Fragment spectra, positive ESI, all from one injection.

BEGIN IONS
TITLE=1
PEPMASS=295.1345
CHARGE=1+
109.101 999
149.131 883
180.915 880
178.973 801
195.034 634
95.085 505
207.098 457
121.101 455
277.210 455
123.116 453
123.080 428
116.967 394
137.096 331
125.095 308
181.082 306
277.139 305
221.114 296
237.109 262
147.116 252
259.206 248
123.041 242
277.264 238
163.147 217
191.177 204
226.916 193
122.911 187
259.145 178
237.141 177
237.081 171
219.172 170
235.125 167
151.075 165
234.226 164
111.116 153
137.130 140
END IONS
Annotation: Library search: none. No confident formula. Small ions: 149.131 C11H17+, 137.096 C9H13O+, 125.095 C8H13O+, 123.116 C9H15+, 123.080 C8H11O+, 121.101 C9H13+, 109.101 C8H13+, 95.085 C7H11+. Observed at 82.3 min.

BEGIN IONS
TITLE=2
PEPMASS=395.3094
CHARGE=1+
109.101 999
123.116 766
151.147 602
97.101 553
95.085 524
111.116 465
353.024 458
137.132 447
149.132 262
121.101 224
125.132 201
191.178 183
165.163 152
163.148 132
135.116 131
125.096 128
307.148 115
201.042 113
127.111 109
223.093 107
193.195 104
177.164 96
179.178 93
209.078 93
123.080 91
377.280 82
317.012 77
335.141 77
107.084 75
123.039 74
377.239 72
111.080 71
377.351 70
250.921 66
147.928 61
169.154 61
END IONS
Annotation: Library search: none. No confident formula. Small ions: 151.147 C11H19+, 149.132 C11H17+, 137.132 C10H17+, 123.116 C9H15+, 111.116 C8H15+, 109.101 C8H13+, 97.101 C7H13+, 95.085 C7H11+. Observed at 81.0 min.

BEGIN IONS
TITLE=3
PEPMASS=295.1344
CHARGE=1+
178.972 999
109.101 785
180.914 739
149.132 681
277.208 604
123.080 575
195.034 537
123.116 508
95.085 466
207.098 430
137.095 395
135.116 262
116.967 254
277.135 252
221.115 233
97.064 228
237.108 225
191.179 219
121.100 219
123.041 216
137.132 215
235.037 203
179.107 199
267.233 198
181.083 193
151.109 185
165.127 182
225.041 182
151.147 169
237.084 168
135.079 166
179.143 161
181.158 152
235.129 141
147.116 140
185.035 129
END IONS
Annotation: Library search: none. No confident formula. Small ions: 149.132 C11H17+, 137.095 C9H13O+, 135.116 C10H15+, 123.116 C9H15+, 123.080 C8H11O+, 109.101 C8H13+, 97.064 C6H9O+, 95.085 C7H11+. Observed at 81.3 min.

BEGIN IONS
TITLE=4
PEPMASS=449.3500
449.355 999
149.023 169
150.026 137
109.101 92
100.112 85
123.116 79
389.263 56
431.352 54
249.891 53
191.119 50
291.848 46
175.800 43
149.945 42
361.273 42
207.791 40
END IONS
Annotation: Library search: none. No confident formula. Small ions: 123.116 C9H15+, 109.101 C8H13+, 100.112 C6H14N+. Observed at 81.9 min.

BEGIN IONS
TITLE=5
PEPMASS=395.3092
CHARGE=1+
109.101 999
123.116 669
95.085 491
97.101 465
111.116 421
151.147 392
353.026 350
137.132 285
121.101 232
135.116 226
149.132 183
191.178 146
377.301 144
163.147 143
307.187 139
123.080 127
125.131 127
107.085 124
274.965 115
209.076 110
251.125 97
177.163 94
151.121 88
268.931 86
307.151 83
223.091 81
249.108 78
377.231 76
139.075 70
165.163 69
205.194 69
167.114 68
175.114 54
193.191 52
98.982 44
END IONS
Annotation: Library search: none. Formula candidates: C19H43N2O6+ (score 0.17, explains 84%). Mass differences fit H2O to 377.301. Small ions: 151.147 C11H19+, 137.132 C10H17+, 123.116 C9H15+, 121.101 C9H13+, 111.116 C8H15+, 109.101 C8H13+, 97.101 C7H13+, 95.085 C7H11+. Observed at 82.1 min.

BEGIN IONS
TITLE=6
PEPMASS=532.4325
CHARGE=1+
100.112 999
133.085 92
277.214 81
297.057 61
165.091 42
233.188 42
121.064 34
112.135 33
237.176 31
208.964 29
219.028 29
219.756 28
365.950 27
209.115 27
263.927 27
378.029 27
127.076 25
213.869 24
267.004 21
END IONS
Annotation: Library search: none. Formula candidates: C33H58NO4+ (score 0.82, explains 53%). Under C33H58NO4+: fragment formulas: 277.214 C18H29O2+, 233.188 C16H25O+, 165.091 C10H13O2+, 100.112 C6H14N+. Observed at 81.4 min.

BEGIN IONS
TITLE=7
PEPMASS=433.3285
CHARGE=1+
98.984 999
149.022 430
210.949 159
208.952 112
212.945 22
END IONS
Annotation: Tentative composition C27H45O4+. Much of the strong signal is not assigned to this ion. Observed at 81.7 min.

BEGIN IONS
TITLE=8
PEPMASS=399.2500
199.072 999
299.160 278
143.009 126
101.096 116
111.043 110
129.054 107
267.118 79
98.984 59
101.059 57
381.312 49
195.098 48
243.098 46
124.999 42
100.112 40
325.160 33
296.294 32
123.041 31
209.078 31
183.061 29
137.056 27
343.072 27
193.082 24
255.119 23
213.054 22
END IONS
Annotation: [M+H]+ of C18H39O7P; probably Tri(butoxyethyl)phosphate, CCCCOCCOP(=O)(OCCOCCCC)OCCOCCCC or a near isomer. Likely class: Organic phosphoric acids and derivatives. Observed at 81.8 min.
Possible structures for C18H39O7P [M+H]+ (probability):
Tri(butoxyethyl)phosphate, CCCCOCCOP(=O)(OCCOCCCC)OCCOCCCC 0.45
none of these 0.55

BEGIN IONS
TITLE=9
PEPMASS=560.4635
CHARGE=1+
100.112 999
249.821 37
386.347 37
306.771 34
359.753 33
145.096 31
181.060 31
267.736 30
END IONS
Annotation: Tentative composition C35H62NO4+. Observed at 81.3 min.

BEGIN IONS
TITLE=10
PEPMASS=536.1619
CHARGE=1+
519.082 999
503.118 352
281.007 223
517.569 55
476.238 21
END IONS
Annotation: Reads as siloxane background ion. A better scan would help confirm this. Observed at 81.5 min.

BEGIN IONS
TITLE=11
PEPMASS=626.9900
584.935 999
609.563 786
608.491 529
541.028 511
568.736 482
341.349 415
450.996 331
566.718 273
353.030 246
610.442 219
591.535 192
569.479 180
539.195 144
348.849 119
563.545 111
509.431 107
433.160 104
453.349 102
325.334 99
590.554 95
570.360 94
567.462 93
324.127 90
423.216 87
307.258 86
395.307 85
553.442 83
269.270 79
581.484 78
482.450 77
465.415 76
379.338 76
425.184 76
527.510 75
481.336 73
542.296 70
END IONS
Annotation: Reads as inorganic or metal-containing ion. A better scan would help confirm this. Observed at 82.0 min.

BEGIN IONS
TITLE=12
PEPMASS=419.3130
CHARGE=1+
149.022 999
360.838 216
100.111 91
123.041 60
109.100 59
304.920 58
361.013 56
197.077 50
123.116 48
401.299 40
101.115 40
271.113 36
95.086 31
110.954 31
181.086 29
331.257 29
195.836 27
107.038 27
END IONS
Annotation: Tentatively Diisononyl phthalate, CC(C)CCCCCCOC(=O)c1ccccc1C(=O)OCCCCCCC(C)C or a related isomer (C26H42O4, [M+H]+). Observed at 81.7 min.
Possible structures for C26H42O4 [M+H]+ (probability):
Diisononyl phthalate, CC(C)CCCCCCOC(=O)c1ccccc1C(=O)OCCCCCCC(C)C 0.50
none of these 0.50

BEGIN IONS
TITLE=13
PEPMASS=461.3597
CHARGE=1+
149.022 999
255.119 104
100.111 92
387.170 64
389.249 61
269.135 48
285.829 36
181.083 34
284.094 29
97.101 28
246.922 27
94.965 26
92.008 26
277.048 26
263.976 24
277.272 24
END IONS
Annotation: Tentative composition C29H49O4+. A better scan would help confirm this. Observed at 81.3 min.

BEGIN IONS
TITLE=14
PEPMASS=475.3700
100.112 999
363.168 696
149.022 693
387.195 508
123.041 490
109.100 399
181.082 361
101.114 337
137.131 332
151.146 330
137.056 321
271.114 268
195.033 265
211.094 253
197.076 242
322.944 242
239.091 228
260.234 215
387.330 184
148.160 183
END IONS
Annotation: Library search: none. No confident formula. Small ions: 109.100 C8H13+, 100.112 C6H14N+. Observed at 81.9 min.

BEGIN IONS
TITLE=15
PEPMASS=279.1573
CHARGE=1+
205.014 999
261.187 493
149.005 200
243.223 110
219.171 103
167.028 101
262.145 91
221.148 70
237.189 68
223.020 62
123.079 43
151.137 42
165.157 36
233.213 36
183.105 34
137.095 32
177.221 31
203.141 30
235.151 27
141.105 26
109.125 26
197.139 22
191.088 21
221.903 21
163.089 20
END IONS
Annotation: Composition C16H23O4+; not identified further. A better scan would help confirm this. Much of the strong signal is not assigned to this ion. Observed at 81.6 min.

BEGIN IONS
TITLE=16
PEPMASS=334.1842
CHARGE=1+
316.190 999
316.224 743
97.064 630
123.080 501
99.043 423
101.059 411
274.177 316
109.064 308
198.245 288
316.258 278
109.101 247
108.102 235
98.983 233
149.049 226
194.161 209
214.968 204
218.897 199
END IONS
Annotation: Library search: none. No confident formula. Small ions: 123.080 C8H11O+, 109.101 C8H13+, 109.064 C7H9O+, 99.043 C5H7O2+, 97.064 C6H9O+. Observed at 81.1 min.

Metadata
Organism: Mus musculus
Mass spectrometer: LTQ Orbitrap Velos
This injection: treatment: mock infection (PBS); time: 2 days; method: lipidomics LC-MS/MS positive mode, LTQ Orbitrap Velos; material: lung
Study: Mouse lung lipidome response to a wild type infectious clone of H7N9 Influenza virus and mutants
